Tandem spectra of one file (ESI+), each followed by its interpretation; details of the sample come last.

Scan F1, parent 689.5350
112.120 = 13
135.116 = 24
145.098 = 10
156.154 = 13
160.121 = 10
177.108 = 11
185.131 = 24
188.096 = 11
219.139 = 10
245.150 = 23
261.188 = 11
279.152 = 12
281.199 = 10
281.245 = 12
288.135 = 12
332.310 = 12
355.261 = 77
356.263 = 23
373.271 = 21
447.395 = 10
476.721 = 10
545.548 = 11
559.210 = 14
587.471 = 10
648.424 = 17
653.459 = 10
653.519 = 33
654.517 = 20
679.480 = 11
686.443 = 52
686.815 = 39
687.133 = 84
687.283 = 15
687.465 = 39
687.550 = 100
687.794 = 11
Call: Ion formula probably C42H73O7+. This scan alone may not settle the call. Much of the strong signal is not assigned to this ion. tR 659 s.

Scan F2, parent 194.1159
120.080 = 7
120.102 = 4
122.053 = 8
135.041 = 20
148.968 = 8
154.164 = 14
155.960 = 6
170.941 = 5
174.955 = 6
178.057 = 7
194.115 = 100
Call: The ion is C11H16NO2+. This scan alone may not settle the call. tR 679 s.

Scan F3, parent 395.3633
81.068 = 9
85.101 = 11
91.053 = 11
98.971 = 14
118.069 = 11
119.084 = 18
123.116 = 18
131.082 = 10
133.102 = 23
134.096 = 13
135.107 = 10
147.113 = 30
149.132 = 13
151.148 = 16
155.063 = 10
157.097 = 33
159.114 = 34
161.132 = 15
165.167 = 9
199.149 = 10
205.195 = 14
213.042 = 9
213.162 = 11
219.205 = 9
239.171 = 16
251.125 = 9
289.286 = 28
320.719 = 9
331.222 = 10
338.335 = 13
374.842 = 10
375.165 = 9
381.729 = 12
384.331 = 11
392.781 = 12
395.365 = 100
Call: Ion formula probably C29H47+. This scan alone may not settle the call. tR 692 s.

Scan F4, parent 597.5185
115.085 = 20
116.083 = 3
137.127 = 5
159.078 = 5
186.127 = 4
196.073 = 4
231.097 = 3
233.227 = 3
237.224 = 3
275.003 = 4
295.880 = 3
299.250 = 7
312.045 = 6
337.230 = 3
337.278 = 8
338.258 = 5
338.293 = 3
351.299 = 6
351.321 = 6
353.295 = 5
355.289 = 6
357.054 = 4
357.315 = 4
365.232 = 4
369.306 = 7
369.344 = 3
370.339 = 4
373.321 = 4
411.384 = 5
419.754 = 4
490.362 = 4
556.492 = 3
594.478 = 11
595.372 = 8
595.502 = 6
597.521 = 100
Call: The ion is C35H69N2O5+. This scan alone may not settle the call. tR 693 s.

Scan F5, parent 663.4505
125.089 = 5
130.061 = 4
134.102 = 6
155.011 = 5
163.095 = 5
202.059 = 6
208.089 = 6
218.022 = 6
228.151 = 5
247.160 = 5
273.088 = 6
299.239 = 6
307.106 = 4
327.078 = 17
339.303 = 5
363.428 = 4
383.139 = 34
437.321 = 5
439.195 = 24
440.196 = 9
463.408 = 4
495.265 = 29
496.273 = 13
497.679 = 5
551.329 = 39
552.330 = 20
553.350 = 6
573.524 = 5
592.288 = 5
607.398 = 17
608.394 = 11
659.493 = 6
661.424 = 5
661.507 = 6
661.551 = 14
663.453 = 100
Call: Ion C42H64O4P+, likely [M+H]+ of C42H63O4P; structure open. tR 694 s.

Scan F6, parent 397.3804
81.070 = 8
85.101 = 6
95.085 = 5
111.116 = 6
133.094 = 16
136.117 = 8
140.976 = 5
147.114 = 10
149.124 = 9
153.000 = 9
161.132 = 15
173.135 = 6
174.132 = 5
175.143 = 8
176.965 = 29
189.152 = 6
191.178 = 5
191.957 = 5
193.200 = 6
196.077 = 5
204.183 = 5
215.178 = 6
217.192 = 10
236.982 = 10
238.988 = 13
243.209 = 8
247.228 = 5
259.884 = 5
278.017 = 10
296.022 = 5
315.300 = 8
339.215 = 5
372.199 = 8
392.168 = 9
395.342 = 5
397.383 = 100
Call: Ion formula probably C29H49+. This scan alone may not settle the call. tR 680 s.

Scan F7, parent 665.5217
83.061 = 4
87.043 = 6 = C4H7O2+
108.084 = 3
118.091 = 3
125.132 = 5 = C9H17+
163.144 = 3
216.057 = 13
270.272 = 5
294.278 = 3
298.268 = 3
300.256 = 5
312.288 = 10 = C19H38NO2+
337.233 = 8
338.227 = 4
339.277 = 4
439.195 = 4
459.301 = 4
495.262 = 4
495.498 = 4
497.828 = 5
505.841 = 4
506.471 = 4
509.349 = 3
521.496 = 3
524.503 = 100
524.760 = 3
525.508 = 47
573.519 = 4
582.824 = 3
634.188 = 4
647.565 = 4
661.517 = 4
662.531 = 13
663.443 = 4
663.505 = 17
665.528 = 42
Call: Ion C35H74N2O7P+, likely [M+H]+ of C35H73N2O7P; structure open. Likely class: Organic phosphoric acids and derivatives. This scan alone may not settle the call. Estimated probability 0.92. tR 654 s.

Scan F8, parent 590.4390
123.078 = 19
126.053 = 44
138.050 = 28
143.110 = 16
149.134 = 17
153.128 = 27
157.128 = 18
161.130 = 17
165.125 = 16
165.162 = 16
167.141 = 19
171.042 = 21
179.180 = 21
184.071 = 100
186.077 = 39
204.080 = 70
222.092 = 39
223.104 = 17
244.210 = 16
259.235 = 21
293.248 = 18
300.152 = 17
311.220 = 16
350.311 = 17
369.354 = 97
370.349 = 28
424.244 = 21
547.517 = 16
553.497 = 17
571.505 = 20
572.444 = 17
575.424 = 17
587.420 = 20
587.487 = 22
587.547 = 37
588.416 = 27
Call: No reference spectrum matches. No confident formula. Small ions: 165.162 C12H21+. tR 652 s.

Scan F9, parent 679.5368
83.085 = 3
165.124 = 3
184.071 = 7 = C5H15NO4P+
249.221 = 3
267.167 = 3
294.282 = 6
302.207 = 3
305.866 = 6
306.200 = 4
312.294 = 4
317.223 = 3
324.201 = 4
326.301 = 7 = C20H40NO2+
363.261 = 4
439.204 = 7
495.269 = 8
520.512 = 7
536.504 = 8
537.507 = 4
538.460 = 6
538.519 = 100
538.870 = 4
539.479 = 8
539.525 = 36
540.525 = 7
551.333 = 5
607.357 = 3
607.400 = 5
608.404 = 4
612.457 = 3
663.402 = 4
663.446 = 14
664.453 = 6
676.551 = 10
677.512 = 3
679.542 = 39
Call: Ion formula probably C36H76N2O7P+. Estimated probability 0.61. tR 683 s.

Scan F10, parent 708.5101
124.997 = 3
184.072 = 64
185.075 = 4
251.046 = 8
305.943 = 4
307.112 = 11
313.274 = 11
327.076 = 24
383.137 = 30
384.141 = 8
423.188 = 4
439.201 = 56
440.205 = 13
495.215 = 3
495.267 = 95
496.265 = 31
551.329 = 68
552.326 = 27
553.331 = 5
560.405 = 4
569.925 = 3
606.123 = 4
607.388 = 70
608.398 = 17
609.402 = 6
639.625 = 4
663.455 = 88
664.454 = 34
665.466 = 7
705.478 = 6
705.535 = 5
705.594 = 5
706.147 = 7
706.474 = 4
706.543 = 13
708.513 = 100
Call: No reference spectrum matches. Tentative formulas, best first: C37H75NO9P+ (score 0.09, explains 91%). tR 695 s.

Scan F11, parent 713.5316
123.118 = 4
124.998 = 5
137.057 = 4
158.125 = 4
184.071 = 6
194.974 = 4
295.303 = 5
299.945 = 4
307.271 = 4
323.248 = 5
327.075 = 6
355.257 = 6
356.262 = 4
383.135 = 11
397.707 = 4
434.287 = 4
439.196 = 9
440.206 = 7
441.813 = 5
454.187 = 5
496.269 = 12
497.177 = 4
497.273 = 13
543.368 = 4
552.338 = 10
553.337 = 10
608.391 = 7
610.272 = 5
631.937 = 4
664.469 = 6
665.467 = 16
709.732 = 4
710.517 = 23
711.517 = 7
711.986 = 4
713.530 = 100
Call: Ion formula probably C42H74NaO7+. This ion alone may not settle the call. tR 689 s.

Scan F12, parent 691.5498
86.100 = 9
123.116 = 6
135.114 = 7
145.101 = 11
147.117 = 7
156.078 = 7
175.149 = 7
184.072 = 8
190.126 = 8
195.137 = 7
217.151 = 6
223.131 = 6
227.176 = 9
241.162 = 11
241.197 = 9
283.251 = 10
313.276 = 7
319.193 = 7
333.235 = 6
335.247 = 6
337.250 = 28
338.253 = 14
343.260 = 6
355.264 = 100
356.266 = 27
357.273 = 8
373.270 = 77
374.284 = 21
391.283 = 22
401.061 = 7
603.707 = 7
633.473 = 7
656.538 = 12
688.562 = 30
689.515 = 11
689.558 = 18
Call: Ion formula probably C42H75O7+. tR 684 s.

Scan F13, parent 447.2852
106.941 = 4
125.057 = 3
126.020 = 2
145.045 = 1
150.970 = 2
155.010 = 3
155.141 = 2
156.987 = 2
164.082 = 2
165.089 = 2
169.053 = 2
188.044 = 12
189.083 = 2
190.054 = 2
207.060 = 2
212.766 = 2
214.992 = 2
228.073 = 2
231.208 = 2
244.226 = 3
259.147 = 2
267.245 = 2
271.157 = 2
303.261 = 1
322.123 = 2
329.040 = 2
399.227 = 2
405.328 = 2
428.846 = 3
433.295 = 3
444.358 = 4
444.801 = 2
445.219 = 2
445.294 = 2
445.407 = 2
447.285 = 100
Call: Ion formula probably C28H40NaO3+. This ion alone may not settle the call. tR 670 s.

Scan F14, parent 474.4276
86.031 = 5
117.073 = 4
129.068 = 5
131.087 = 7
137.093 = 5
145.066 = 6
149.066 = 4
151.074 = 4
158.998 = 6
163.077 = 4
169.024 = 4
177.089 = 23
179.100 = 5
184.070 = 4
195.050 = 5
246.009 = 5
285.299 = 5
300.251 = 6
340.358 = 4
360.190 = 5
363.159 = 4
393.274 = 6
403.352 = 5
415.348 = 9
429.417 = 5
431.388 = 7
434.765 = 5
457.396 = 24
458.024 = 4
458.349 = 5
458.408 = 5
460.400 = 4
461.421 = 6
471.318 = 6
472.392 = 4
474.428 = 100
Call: The ion is C31H56NO2+. This scan alone may not settle the call. tR 662 s.

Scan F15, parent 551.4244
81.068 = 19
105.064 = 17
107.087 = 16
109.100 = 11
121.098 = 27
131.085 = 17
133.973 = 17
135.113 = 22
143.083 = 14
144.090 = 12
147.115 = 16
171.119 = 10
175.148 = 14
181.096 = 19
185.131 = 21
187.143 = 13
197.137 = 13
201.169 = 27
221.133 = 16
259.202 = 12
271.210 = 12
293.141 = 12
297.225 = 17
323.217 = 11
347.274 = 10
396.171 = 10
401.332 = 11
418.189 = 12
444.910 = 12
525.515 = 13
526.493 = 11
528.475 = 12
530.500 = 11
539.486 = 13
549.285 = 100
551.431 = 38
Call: Ion formula probably C40H55O+. This scan alone may not settle the call. Much of the strong signal is not assigned to this ion. tR 692 s.

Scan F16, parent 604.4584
80.948 = 7
88.040 = 8
98.058 = 7 = C5H8NO+
124.003 = 14
129.101 = 10
141.068 = 8 = C11H9+
145.105 = 9 = C8H17S+
158.978 = 8
161.093 = 8
167.001 = 12 = C4H7O5S+
221.156 = 7 = C11H25O2S+
223.189 = 8
235.146 = 7 = C18H19+
252.265 = 27 = C17H34N+
253.216 = 31 = C16H29O2+
263.233 = 9 = C18H31O+
270.246 = 16
334.240 = 58 = C17H36NO3S+
335.242 = 20
349.254 = 20 = C18H37O6+
352.249 = 27 = C17H38NO4S+
355.245 = 10 = C20H35O5+
373.961 = 8
380.411 = 7
403.338 = 9 = C23H47O5+
438.194 = 9
454.128 = 7
561.281 = 13
586.448 = 29 = C33H64NO5S+ (H2O lost)
587.458 = 30
589.528 = 8
596.932 = 7
601.342 = 7
601.426 = 8
602.506 = 8
604.454 = 100 = C33H66NO6S+ (precursor)
Call: Ion formula probably C33H66NO6S+. Likely class: Fatty Acyls. Estimated probability 0.81. tR 653 s.

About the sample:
Organism: Mus musculus
Acquired on: maXis
Study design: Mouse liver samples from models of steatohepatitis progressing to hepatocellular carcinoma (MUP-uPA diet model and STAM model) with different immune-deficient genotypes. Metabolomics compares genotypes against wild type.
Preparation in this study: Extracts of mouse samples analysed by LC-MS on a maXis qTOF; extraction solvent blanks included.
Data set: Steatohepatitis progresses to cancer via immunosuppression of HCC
